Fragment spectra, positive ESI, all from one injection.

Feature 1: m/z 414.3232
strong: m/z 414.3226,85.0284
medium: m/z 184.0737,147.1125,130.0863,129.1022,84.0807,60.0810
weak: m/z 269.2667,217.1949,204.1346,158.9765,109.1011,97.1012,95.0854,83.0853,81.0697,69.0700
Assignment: Fragments with one fitting formula: 147.1125 C6H15N2O2+, 130.0863 C6H12NO2+, 129.1022 C6H13N2O+, 109.1011 C8H13+, 97.1012 C7H13+, 95.0854 C7H11+, 85.0284 C4H5O2+, 84.0807 C5H10N+, 83.0853 C6H11+, 81.0697 C6H9+, 69.0700 C5H9+, 60.0810 C3H10N+. No confident formula. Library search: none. RT = 13.5 min

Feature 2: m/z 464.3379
strong: m/z 302.3051 [C18H40NO2+ (C9H6O3 lost)],284.2946 [C18H38NO+ (C9H8O4 lost)],166.0863 [C9H12NO2+],120.0808 [C8H10N+]
medium: m/z 428.3356,327.2534 [C19H35O4+ (C8H11NO lost)],323.2584 [C20H35O3+ (C7H11NO2 lost)],263.2372 [C18H31O+],184.0733 [C9H12O4+•],97.1012 [C7H13+],86.0965 [C5H12N+],85.0284 [C4H5O2+],83.0855 [C6H11+],60.0447 [C2H6NO+]
weak: m/z 446.3336,241.2347,95.0857 [C7H11+],81.0700 [C6H9+]
Assignment: Ion formula probably C27H46NO5+. RT = 13.5 min

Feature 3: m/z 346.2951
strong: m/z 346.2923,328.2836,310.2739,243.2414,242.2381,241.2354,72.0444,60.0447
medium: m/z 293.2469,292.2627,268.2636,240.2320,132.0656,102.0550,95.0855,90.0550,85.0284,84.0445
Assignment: Losses from the precursor: 2 H2O to 310.2739, 3 H2O to 292.2627. Fragments with one fitting formula: 132.0656 C5H10NO3+, 102.0550 C4H8NO2+, 95.0855 C7H11+, 90.0550 C3H8NO2+, 85.0284 C4H5O2+, 84.0445 C4H6NO+, 72.0444 C3H6NO+, 60.0447 C2H6NO+. No confident formula. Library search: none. RT = 13.5 min

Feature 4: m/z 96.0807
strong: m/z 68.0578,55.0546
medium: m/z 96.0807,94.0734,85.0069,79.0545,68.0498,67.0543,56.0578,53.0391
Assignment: Fragments with one fitting formula: 79.0545 C6H7+, 68.0498 C4H6N+, 67.0543 C5H7+, 55.0546 C4H7+, 53.0391 C4H5+. No confident formula. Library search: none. RT = 13.6 min

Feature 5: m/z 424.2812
strong: m/z 424.2820 [precursor],334.2503 [C22H33NNa+ (C3H6O3 lost)],316.2399 [C21H32O2+•],60.0446 [C2H6NO+]
medium: m/z 406.2715 [C25H37NNaO2+ (H2O lost)],388.3046,298.2738 [C18H36NO2+ (C7H3NaO lost)],286.2295,280.2634 [C18H34NO+ (C7H5NaO2 lost)],241.2352,240.2320 [C15H30NO+ (C10H9NaO2 lost)],90.0549 [C3H8NO2+],78.0105
weak: m/z 386.3257,250.2523,184.0731,88.0757,72.0444
Assignment: Ion formula probably C25H39NNaO3+. Another ion of the same compound would help confirm this. RT = 13.6 min

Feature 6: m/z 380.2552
strong: m/z 380.2550 [precursor],362.2445 [C18H37NO4P+ (H2O lost)],334.2503 [C17H37NO3P+ (CH2O2 lost)],316.2398,60.0446 [C2H6NO+]
medium: m/z 344.2790,298.2735 [C18H36NO2+ (H3O3P lost)],298.2292,286.2292,280.2632 [C18H34NO+ (H5O4P lost)],90.0549 [C3H8NO2+],78.0105
weak: m/z 344.2351,262.2525,250.2528 [C17H32N+ (CH7O5P lost)],95.0855,81.0698,72.0444 [C3H6NO+]
Assignment: Ion formula probably C18H39NO5P+. RT = 13.6 min

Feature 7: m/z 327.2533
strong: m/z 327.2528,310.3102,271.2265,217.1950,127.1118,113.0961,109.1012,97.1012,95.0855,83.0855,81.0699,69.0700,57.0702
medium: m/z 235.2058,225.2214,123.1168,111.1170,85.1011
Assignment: Fragments with one fitting formula: 127.1118 C8H15O+, 123.1168 C9H15+, 113.0961 C7H13O+, 111.1170 C8H15+, 109.1012 C8H13+, 97.1012 C7H13+, 95.0855 C7H11+, 85.1011 C6H13+, 83.0855 C6H11+, 81.0699 C6H9+, 69.0700 C5H9+, 57.0702 C4H9+. No confident formula. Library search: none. RT = 13.7 min

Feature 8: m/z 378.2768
strong: m/z 378.2764 [precursor],360.2660 [C19H39NO3P+ (H2O lost)],337.2509 [C17H38O4P+ (C2H3N lost)],324.2893,184.0734 [C5H15NO4P+ (C14H26 lost)],72.0444 [C3H6NO+],60.0447 [C2H6NO+]
medium: m/z 342.2560,306.2789,95.0855 [C7H11+],81.0700 [C6H9+],71.0856 [C5H11+],57.0701 [C4H9+]
weak: m/z 350.3174,109.1012 [C8H13+],102.0550,97.1011,83.0855 [C6H11+]
Assignment: Ion formula probably C19H41NO4P+. RT = 13.7 min.
Chance of each structure for C19H40NO4P [M+H]+: CCCCCCCCCCCCCCC(O)C1OP(C)(=O)OCC1N (0.15); none of these (0.85)

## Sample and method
Source: Homo sapiens
Run details: method: LC-MS/MS positive, data-dependent MS2 setting IE0; material: vaginal fluid
Project: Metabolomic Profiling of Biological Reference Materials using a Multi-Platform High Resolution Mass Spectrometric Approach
